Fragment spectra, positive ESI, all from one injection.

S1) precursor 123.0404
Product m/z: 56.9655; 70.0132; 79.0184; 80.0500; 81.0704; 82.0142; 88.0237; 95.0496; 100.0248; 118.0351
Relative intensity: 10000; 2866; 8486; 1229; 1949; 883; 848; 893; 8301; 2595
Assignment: Unassigned. Elutes at 8.0 min.

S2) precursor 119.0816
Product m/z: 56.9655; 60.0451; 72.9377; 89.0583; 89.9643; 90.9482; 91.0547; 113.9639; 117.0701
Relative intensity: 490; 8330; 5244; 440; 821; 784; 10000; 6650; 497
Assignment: Ion formula probably C4H11N2O2+. Much of the strong signal is not assigned to this ion. Elutes at 7.9 min.

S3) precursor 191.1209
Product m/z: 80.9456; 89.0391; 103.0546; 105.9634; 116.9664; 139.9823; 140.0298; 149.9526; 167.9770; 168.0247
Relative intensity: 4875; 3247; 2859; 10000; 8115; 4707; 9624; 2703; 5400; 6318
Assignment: Ion formula probably C8H19N2OS+. Another ion of the same compound would help confirm this. Much of the strong signal is not assigned to this ion. Elutes at 8.0 min.

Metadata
Sample origin: Arabidopsis thaliana
Mass spectrometer: Q Exactive
Study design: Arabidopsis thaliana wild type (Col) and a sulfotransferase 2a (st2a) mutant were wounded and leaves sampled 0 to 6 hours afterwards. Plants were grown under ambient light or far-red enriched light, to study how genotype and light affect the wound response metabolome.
Sample: extract: methanol-water (1:1); genotype: wild type (Col); material: leaves; time: 3 h after wounding; treatment: wounding; setting: ambient light; method: C18 reverse phase, positive ESI, Q Exactive
Title: Athaliana WT mutant 0-6h positive mode
Accession: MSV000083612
